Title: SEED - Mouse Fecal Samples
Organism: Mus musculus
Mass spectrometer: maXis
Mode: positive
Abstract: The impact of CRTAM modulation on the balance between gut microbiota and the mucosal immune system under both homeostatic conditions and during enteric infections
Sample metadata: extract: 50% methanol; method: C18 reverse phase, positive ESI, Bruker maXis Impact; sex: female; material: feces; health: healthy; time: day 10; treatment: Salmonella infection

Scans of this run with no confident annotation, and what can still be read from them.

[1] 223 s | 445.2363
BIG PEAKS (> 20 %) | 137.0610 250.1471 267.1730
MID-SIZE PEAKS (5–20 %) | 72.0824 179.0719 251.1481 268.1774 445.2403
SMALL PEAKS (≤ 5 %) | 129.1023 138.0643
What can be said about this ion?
Tentatively JBIR-94, COc1cc(CCC(=O)NCCCCNC(=O)CCc2ccc(O)c(OC)c2)ccc1O (C24H32N2O6, [M+H]+). Confidence 0.64.
Ranked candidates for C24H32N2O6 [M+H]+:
- JBIR-94, COc1cc(CCC(=O)NCCCCNC(=O)CCc2ccc(O)c(OC)c2)ccc1O, p=64%
- not listed, p=36%
Peak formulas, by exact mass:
- m/z 445.2403 precursor
- m/z 267.1730 C14H23N2O3+
- m/z 250.1471 C14H20NO3+
- m/z 179.0719 C10H11O3+
- m/z 137.0610 C8H9O2+
- m/z 72.0824 C4H10N+

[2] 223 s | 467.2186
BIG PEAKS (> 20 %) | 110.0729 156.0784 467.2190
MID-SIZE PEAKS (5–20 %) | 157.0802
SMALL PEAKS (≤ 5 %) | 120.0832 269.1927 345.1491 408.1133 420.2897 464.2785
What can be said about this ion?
Tentatively JBIR-94, COc1cc(CCC(=O)NCCCCNC(=O)CCc2ccc(O)c(OC)c2)ccc1O (C24H32N2O6, [M+Na]+). Another ion of the same compound would help confirm this. Confidence 0.54.
Peak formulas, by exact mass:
- m/z 467.2190 precursor
- m/z 269.1927 C19H25O+
- m/z 156.0784 C9H11NNa+

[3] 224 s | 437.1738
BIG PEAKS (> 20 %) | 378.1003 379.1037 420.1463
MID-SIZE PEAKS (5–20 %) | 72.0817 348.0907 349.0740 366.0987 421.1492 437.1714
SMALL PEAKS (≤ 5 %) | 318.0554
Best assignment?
Losses from the precursor: NH3 to 420.1463, C3H9N to 378.1003. Tentative formulas, best first: C24H25N2O6+ (score 0.79, explains 73%); C16H29N4O8S+ (score 0.09, explains 76%). If C24H25N2O6+: main product ions: 420.1463 C24H22NO6+, 378.1003 C21H16NO6+, 366.0987 C20H16NO6+, 349.0740 C20H13O6+, 348.0907 C20H14NO5+, 72.0817 C4H10N+.

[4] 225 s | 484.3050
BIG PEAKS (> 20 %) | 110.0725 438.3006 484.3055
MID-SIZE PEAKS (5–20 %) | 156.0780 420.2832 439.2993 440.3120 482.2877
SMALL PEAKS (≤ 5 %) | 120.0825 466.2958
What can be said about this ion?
Losses from the precursor: H2O to 466.2958, CH2O2 to 438.3006. Tentative formulas, best first: C24H42N3O7+ (score 0.52, explains 87%). The first would be C24H41N3O7 as [M+H]+. If C24H42N3O7+: main product ions: 466.2958 C24H40N3O6+, 440.3120 C23H42N3O5+, 438.3006 C23H40N3O5+, 156.0780 C6H10N3O2+, 120.0825 C8H10N+, 110.0725 C5H8N3+.

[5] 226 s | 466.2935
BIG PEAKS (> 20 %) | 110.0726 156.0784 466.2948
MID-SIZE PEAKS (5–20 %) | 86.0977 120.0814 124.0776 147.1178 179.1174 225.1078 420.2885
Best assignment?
Losses from the precursor: CH2O2 to 420.2885. Low-mass fragments fit 147.1178 C11H15+, 124.0776 C7H10NO+, 120.0814 C8H10N+, 86.0977 C5H12N+. Commonly read as 120.0814 (phenylalanine immonium), though other structures fit.

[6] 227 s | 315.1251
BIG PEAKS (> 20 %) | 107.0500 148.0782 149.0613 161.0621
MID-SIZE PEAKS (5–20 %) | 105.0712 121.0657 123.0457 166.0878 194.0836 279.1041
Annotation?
Tentatively 5-Hydroxyenterolactone, O=C1OCC(Cc2cccc(O)c2)C1Cc1cc(O)cc(O)c1 or a related isomer (C18H18O5, [M+H]+). Confidence 0.51.
Ranked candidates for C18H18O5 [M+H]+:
- 5-Hydroxyenterolactone, O=C1OCC(Cc2cccc(O)c2)C1Cc1cc(O)cc(O)c1, p=15%
- 4-Hydroxyenterolactone, O=C1OCC(Cc2cccc(O)c2)C1Cc1ccc(O)c(O)c1, p=5%
- 7-Hydroxyenterolactone, O=C1OCC(Cc2cccc(O)c2)C1C(O)c1cccc(O)c1, p=5%
- 2-Hydroxyenterolactone, O=C1OCC(Cc2cccc(O)c2)C1Cc1cccc(O)c1O, p=5%
- 6'-Hydroxyenterolactone, O=C1OCC(Cc2cc(O)ccc2O)C1Cc1cccc(O)c1, p=4%
- not listed, p=66%
Peak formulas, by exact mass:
- m/z 279.1041 C18H15O3+ (2 H2O lost)
- m/z 149.0613 C9H9O2+
- m/z 123.0457 C7H7O2+
- m/z 121.0657 C8H9O+
- m/z 107.0500 C7H7O+
- m/z 105.0712 C8H9+

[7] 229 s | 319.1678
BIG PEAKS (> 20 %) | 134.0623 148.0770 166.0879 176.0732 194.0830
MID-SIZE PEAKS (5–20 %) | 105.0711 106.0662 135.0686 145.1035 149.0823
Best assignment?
Likely formula C17H22N2O4 ([M+H]+, ion C17H23N2O4+). Confidence 0.85.
Peak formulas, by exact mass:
- m/z 194.0830 C10H12NO3+
- m/z 166.0879 C9H12NO2+
- m/z 148.0770 C9H10NO+
- m/z 106.0662 C7H8N+
- m/z 105.0711 C8H9+

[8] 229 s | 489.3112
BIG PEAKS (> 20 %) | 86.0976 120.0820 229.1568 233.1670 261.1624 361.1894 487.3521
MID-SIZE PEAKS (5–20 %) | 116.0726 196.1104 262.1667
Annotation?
Likely formula C26H40N4O5 ([M+H]+, ion C26H41N4O5+). Class: Polypeptides. This scan alone may not settle the call. Confidence 0.89.
Peak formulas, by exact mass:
- m/z 361.1894 C18H25N4O4+
- m/z 261.1624 C15H21N2O2+
- m/z 233.1670 C14H21N2O+
- m/z 229.1568 C11H21N2O3+
- m/z 196.1104 C9H14N3O2+
- m/z 120.0820 C8H10N+
- m/z 86.0976 C5H12N+

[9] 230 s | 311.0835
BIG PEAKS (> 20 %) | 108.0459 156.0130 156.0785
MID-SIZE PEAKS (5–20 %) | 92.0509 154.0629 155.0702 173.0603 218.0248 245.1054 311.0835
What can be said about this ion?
[M+H]+ of C12H14N4O4S, probably Sulfadimethoxine, COc1cc(NS(=O)(=O)c2ccc(N)cc2)nc(OC)n1. Confidence 0.79.
Ranked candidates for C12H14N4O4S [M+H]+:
- Sulfadimethoxine, COc1cc(NS(=O)(=O)c2ccc(N)cc2)nc(OC)n1, p=79%
- sulphamoprine, COc1cc(OC)nc(NS(=O)(=O)c2ccc(N)cc2)n1, p=9%
- Sulfadoxine, COc1ncnc(NS(=O)(=O)c2ccc(N)cc2)c1OC, p=5%
- not listed, p=7%
Peak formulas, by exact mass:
- m/z 311.0835 precursor
- m/z 245.1054 C12H13N4O2+ (H2O2S lost)
- m/z 218.0248 C6H8N3O4S+ (*S(=O)(=O)Nc1cc(OC)nc(OC)n1)
- m/z 156.0785 C6H10N3O2+ (*Nc1cc(OC)nc(OC)n1)
- m/z 156.0130 C6H6NO2S+ (*S(=O)(=O)c1ccc(N)cc1)
- m/z 154.0629 C6H8N3O2+ (*Nc1cc(OC)nc(OC)n1)
- m/z 108.0459 C6H6NO+
- m/z 92.0509 C6H6N+ (*c1ccc(N)cc1)

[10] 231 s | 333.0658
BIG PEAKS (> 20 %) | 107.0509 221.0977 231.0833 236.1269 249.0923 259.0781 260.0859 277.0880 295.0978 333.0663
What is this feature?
Ion formula C12H14N4NaO4S+; adduct and structure open. Another ion of the same compound would help confirm this.

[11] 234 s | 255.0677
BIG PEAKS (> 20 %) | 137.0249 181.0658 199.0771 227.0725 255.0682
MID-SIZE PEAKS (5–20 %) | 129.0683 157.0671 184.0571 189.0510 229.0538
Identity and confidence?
Likely formula C15H10O4 ([M+H]+, ion C15H11O4+). Confidence 0.83.
Ranked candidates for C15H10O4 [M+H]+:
- Daidzein, O=c1c(-c2ccc(O)cc2)coc2cc(O)ccc12, p=11%
- Hispidol, O=C1C(=Cc2ccc(O)cc2)Oc2cc(O)ccc21, p=5%
- 5,4'-Dihydroxyisoflavone, O=c1c(-c2ccc(O)cc2)coc2cccc(O)c12, p=4%
- not listed, p=80%
Peak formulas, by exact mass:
- m/z 255.0682 precursor
- m/z 227.0725 C14H11O3+ (CO lost)
- m/z 199.0771 C13H11O2+ (C2O2 lost)
- m/z 181.0658 C13H9O+ (C2H2O3 lost)
- m/z 157.0671 C11H9O+ (C4H2O3 lost)
- m/z 137.0249 C7H5O3+

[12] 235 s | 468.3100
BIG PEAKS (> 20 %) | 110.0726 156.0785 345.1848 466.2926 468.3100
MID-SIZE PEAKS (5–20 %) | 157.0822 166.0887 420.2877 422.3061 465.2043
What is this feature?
Likely formula C24H41N3O6 ([M+H]+, ion C24H42N3O6+). This scan alone may not settle the call. Confidence 0.83.
Peak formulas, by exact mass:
- m/z 468.3100 precursor
- m/z 422.3061 C23H40N3O4+ (CH2O2 lost)
- m/z 420.2877 C23H38N3O4+ (CH4O2 lost)
- m/z 156.0785 C6H10N3O2+
- m/z 110.0726 C5H8N3+

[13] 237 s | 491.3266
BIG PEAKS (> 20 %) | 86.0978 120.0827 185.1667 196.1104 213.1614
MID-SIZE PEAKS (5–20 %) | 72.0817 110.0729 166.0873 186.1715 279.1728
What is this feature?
Tentatively CC(C)CC(N)C(=O)NC(CC(C)C)C(=O)NC(C(=O)NC(Cc1ccccc1)C(=O)O)C(C)C or a related isomer (C26H42N4O5, [M+H]+). Confidence 0.52.
Peak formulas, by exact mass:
- m/z 279.1728 C15H23N2O3+
- m/z 213.1614 C11H21N2O2+
- m/z 196.1104 C9H14N3O2+
- m/z 185.1667 C10H21N2O+
- m/z 166.0873 C9H12NO2+
- m/z 120.0827 C8H10N+
- m/z 110.0729 C5H8N3+
- m/z 86.0978 C5H12N+
- m/z 72.0817 C4H10N+

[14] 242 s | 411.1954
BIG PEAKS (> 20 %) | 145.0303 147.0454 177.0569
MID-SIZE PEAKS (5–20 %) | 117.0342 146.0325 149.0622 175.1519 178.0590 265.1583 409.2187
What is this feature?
Tentatively COc1cc(C=CC(=O)NCCCCNC(=O)C=Cc2ccc(O)cc2)ccc1O (C23H26N2O5, [M+H]+). Confidence 0.70.
Ranked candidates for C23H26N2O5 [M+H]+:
- COc1cc(C=CC(=O)NCCCCNC(=O)C=Cc2ccc(O)cc2)ccc1O, p=70%
- Coumaroyl feruloylputrescine, COc1cc(C=CC(=O)N(CCCCN)C(=O)C=Cc2ccc(O)cc2)ccc1O, p=4%
- not listed, p=26%
Peak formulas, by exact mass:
- m/z 265.1583 C14H21N2O3+
- m/z 177.0569 C10H9O3+
- m/z 147.0454 C9H7O2+
- m/z 145.0303 C9H5O2+
- m/z 117.0342 C8H5O+

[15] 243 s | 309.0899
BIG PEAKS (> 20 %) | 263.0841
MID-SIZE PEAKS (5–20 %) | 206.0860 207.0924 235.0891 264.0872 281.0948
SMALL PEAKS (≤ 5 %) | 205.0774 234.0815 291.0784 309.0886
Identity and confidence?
[M+H]+ of C17H12N2O4, probably Flazin, O=C(O)c1cc2c([nH]c3ccccc32)c(-c2ccc(CO)o2)n1. Confidence 0.81.
Ranked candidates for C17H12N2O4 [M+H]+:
- Flazin, O=C(O)c1cc2c([nH]c3ccccc32)c(-c2ccc(CO)o2)n1, p=81%
- not listed, p=19%
Peak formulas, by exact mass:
- m/z 309.0886 precursor
- m/z 291.0784 C17H11N2O3+ (H2O lost)
- m/z 281.0948 C16H13N2O3+ (CO lost)
- m/z 263.0841 C16H11N2O2+ (CH2O2 lost)
- m/z 235.0891 C15H11N2O+ (C2H2O3 lost)
- m/z 207.0924 C14H11N2+
- m/z 206.0860 C14H10N2+•
- m/z 205.0774 C14H9N2+

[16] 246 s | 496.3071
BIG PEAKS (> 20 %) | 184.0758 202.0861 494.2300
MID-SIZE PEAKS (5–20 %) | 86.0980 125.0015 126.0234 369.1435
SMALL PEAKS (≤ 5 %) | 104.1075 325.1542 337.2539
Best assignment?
A weak lead: PC 15:0, C23H46NO8P, [M+H]+. Confidence 0.89.
Peak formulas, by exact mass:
- m/z 337.2539 C17H38O4P+
- m/z 202.0861 C5H17NO5P+
- m/z 125.0015 C2H6O4P+
- m/z 104.1075 C5H14NO+
- m/z 86.0980 C5H12N+

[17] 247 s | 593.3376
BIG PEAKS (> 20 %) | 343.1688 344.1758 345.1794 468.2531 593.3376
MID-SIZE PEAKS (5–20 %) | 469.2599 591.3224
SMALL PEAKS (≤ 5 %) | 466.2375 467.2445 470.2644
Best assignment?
Likely formula C33H44N4O6 ([M+H]+, ion C33H45N4O6+). Confidence 0.88.
Ranked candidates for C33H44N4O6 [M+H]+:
- CCC1=C(C)C(=O)NC1CC1=NC(=Cc2[nH]c(CC3NC(=O)C(CC)C3C)c(C)c2CCC(=O)O)C(CCC(=O)O)=C1C (in silico), p=12%
- CCC=C(C)C(Cc1[nH]c(C=C2N=C(CC3NC(=O)C(C)=C3CC)C(C)=C2CCC(=O)O)c(CCC(=O)O)c1C)NC=O, p=4%
- not listed, p=84%
Peak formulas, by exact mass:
- m/z 593.3376 precursor
- m/z 469.2599 C28H37O6+
- m/z 468.2531 C26H34N3O5+
- m/z 343.1688 C19H23N2O4+

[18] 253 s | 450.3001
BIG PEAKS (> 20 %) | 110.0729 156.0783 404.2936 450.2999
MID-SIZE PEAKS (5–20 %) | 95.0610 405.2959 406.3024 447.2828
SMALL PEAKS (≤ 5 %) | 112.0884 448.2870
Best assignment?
Likely formula C24H39N3O5 ([M+H]+, ion C24H40N3O5+). This scan alone may not settle the call. Confidence 0.72.
Peak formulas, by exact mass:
- m/z 450.2999 precursor
- m/z 404.2936 C23H38N3O3+ (CH2O2 lost)
- m/z 156.0783 C6H10N3O2+
- m/z 112.0884 C5H10N3+
- m/z 110.0729 C5H8N3+
- m/z 95.0610 C5H7N2+

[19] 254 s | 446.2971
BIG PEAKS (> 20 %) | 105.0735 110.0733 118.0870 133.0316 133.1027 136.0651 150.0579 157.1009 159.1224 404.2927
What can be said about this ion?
Low-mass fragments fit 133.1027 C10H13+, 118.0870 C5H12NO2+.

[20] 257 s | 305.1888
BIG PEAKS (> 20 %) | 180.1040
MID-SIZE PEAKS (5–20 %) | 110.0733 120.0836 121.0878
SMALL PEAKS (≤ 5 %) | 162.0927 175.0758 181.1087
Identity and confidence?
Tentative formulas, best first: C17H25N2O3+ (score 0.18, explains 78%).

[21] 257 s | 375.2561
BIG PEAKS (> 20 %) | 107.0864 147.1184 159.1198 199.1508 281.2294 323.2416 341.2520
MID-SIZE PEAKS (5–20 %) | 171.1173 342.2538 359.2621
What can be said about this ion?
Ion formula C23H35O4+; adduct and structure open. Confidence 0.99.
Peak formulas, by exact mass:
- m/z 281.2294 C21H29+ (C2H6O4 lost)
- m/z 199.1508 C15H19+
- m/z 171.1173 C13H15+
- m/z 147.1184 C11H15+
- m/z 107.0864 C8H11+

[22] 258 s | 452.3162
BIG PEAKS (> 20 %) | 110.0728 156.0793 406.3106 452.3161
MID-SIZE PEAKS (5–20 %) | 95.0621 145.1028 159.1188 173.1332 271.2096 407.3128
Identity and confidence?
Likely formula C24H41N3O5 ([M+H]+, ion C24H42N3O5+). This scan alone may not settle the call. Confidence 0.89.
Ranked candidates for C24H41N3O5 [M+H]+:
- O=C(O)CCCCCCCCCCCCCCCCC(=O)NC(Cc1cnc[nH]1)C(=O)O (in silico), p=11%
- O=C(CCCCCCCC1OC1CCCCCCCCO)NC(Cc1cnc[nH]1)C(=O)O (in silico), p=4%
- not listed, p=85%
Peak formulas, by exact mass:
- m/z 452.3161 precursor
- m/z 406.3106 C23H40N3O3+ (CH2O2 lost)
- m/z 271.2096 C19H27O+
- m/z 173.1332 C13H17+
- m/z 159.1188 C12H15+
- m/z 145.1028 C11H13+
- m/z 110.0728 C5H8N3+
- m/z 95.0621 C5H7N2+

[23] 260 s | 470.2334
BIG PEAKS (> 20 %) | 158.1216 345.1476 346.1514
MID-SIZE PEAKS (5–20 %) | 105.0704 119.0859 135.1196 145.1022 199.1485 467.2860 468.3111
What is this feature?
Low-mass fragments fit 145.1022 C11H13+, 119.0859 C9H11+, 105.0704 C8H9+.

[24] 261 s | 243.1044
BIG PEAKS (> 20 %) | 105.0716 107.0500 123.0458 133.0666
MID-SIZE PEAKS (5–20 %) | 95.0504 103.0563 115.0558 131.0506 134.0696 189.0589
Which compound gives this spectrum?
Tentatively Equol, Oc1ccc(C2COc3cc(O)ccc3C2)cc1 (C15H14O3, [M+H]+). Confidence 0.62.
Ranked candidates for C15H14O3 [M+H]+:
- Equol, Oc1ccc(C2COc3cc(O)ccc3C2)cc1, p=62%
- 3-(3-hydroxyphenyl)-3,4-dihydro-2H-1-benzopyran-7-ol, Oc1cccc(C2COc3cc(O)ccc3C2)c1, p=4%
- not listed, p=34%
Peak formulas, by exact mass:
- m/z 133.0666 C9H9O+
- m/z 131.0506 C9H7O+
- m/z 123.0458 C7H7O2+
- m/z 115.0558 C9H7+
- m/z 107.0500 C7H7O+
- m/z 105.0716 C8H9+
- m/z 95.0504 C6H7O+

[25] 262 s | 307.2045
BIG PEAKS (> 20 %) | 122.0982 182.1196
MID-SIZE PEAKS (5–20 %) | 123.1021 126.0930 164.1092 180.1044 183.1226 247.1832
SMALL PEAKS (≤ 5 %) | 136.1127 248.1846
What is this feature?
Ion formula probably C17H27N2O3+. Confidence 0.51.
Peak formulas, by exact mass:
- m/z 247.1832 C15H23N2O+ (C2H4O2 lost)
- m/z 182.1196 C10H16NO2+
- m/z 180.1044 C10H14NO2+
- m/z 164.1092 C10H14NO+
- m/z 136.1127 C9H14N+
- m/z 126.0930 C7H12NO+
- m/z 122.0982 C8H12N+

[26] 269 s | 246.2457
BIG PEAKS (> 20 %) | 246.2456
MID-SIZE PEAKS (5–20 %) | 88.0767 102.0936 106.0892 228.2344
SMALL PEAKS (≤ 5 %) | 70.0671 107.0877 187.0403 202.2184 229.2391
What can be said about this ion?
Ion formula C14H32NO2+; adduct and structure open. This scan alone may not settle the call. Confidence 0.94.
Peak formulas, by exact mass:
- m/z 246.2456 precursor
- m/z 228.2344 C14H30NO+ (H2O lost)
- m/z 202.2184 C12H28NO+ (C2H4O lost)

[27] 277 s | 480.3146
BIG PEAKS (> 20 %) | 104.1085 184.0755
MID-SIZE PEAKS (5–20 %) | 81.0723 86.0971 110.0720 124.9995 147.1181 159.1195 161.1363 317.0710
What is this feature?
A weak lead: LPC 15:1, C23H46NO7P, [M+H]+. This scan alone may not settle the call. Confidence 0.51.
Peak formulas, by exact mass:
- m/z 184.0755 C5H15NO4P+
- m/z 147.1181 C11H15+
- m/z 104.1085 C5H14NO+
- m/z 86.0971 C5H12N+

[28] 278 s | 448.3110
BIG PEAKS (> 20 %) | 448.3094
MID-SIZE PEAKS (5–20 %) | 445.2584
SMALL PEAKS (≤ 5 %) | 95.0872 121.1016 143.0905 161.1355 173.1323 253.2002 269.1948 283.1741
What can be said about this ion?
Ion formula probably C26H42NO5+. This scan alone may not settle the call.

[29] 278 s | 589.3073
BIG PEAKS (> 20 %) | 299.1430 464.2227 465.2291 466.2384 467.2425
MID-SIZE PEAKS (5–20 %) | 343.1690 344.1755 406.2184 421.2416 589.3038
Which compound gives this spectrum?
Likely formula C33H40N4O6 ([M+H]+, ion C33H41N4O6+). Confidence 0.83.
Ranked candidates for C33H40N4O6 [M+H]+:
- CC=C1C(=CC2=NC(=Cc3[nH]c(CC4NC(=O)C(CC)=C4C)c(C)c3CCC(=O)O)C(CCC(=O)O)=C2C)NC(=O)C1C (in silico), p=13%
- not listed, p=87%
Peak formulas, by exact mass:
- m/z 589.3038 precursor
- m/z 465.2291 C28H33O6+
- m/z 343.1690 C19H23N2O4+
- m/z 299.1430 C17H19N2O3+

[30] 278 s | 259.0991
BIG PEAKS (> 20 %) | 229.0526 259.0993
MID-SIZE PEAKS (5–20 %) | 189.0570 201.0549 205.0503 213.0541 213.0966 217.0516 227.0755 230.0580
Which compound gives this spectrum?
Likely formula C15H14O4 ([M+H]+, ion C15H15O4+). Confidence 0.88.
Ranked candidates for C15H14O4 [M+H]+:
- Xanthoxyletin, COc1c2c(cc3oc(=O)ccc13)OC(C)(C)C=C2, p=24%
- 5-Methoxyseselin, COc1cc2c(c3oc(=O)ccc13)C=CC(C)(C)O2, p=7%
- not listed, p=69%
Peak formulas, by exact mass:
- m/z 259.0993 precursor
- m/z 229.0526 C13H9O4+ (C2H6 lost)
- m/z 217.0516 C12H9O4+ (C3H6 lost)
- m/z 205.0503 C11H9O4+ (C4H6 lost)
- m/z 201.0549 C12H9O3+ (C3H6O lost)
- m/z 189.0570 C11H9O3+ (C4H6O lost)

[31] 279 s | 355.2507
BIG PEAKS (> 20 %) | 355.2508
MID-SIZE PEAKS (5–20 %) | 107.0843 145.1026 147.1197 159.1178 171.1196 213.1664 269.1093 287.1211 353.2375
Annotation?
Ion formula probably C20H35O5+. This scan alone may not settle the call.

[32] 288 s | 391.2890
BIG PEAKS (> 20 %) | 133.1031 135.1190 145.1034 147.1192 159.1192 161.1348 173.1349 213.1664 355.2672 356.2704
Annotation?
Likely formula C24H38O4 ([M+H]+, ion C24H39O4+). Confidence 0.81.
Ranked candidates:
- CC(CCC(=O)O)C1CCC2C3CC(=O)C4CC(O)CCC4(C)C3CCC12C as [M+H]+, p=16%
- 3beta,7beta-Dihydroxychol-5-en-24-oic Acid, CC(CCC(=O)O)C1CCC2C3C(O)C=C4CC(O)CCC4(C)C3CCC12C as [M+H]+, p=6%
- Muricholic acid, CC(CCC(=O)O)C1CCC2C3C(O)C(O)C4CC(O)CCC4(C)C3CCC12C as [M+H-H2O]+, p=4%
- 12alpha-hydroxy-3-oxo-5beta-cholan-24-oate, CC(CCC(=O)O)C1CCC2C3CCC4CC(=O)CCC4(C)C3CC(O)C12C as [M+H]+, p=4%
- not listed, p=70%
Peak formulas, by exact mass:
- m/z 355.2672 C24H35O2+ (2 H2O lost)
- m/z 213.1664 C16H21+
- m/z 173.1349 C13H17+
- m/z 161.1348 C12H17+
- m/z 145.1034 C11H13+
- m/z 133.1031 C10H13+

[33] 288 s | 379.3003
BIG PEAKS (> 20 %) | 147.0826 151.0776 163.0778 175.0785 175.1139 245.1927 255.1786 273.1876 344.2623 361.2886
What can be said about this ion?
Ion formula probably C22H39N2O3+. Confidence 0.54.
Peak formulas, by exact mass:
- m/z 361.2886 C22H37N2O2+ (H2O lost)
- m/z 344.2623 C22H34NO2+ (H2O + NH3 lost)
- m/z 245.1927 C17H25O+
- m/z 175.1139 C12H15O+
- m/z 151.0776 C9H11O2+
- m/z 147.0826 C10H11O+

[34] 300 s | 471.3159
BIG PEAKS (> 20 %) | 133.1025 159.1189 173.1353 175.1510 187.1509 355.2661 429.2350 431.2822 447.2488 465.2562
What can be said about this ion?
Ion formula C29H43O5+; adduct and structure open. This scan alone may not settle the call. Some main peaks are unassigned, so the spectrum may be mixed.
